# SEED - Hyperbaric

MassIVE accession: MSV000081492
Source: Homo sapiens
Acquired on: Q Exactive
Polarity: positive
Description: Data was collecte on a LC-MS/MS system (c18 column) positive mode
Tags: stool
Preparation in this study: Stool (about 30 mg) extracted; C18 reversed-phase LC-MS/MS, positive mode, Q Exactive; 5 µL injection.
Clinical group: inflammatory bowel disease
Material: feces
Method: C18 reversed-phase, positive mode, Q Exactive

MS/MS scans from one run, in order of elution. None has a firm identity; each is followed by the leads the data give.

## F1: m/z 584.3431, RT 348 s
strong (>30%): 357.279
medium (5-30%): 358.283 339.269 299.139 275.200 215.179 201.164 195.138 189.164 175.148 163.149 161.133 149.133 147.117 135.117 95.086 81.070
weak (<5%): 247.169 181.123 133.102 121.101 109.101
Low-mass fragments fit 163.149 C12H19+, 161.133 C12H17+, 149.133 C11H17+, 147.117 C11H15+, 135.117 C10H15+, 95.086 C7H11+, 81.070 C6H9+.

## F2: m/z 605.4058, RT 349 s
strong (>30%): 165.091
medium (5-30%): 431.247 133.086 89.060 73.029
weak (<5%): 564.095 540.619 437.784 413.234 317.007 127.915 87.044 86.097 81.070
Low-mass fragments fit 133.086 C6H13O3+, 89.060 C4H9O2+, 73.029 C3H5O2+.

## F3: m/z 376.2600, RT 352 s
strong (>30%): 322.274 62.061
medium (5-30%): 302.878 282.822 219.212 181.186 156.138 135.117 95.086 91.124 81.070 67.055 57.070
Low-mass fragments fit 156.138 C9H18NO+, 135.117 C10H15+, 95.086 C7H11+, 81.070 C6H9+, 67.055 C5H7+, 62.061 C2H8NO+, 57.070 C4H9+.
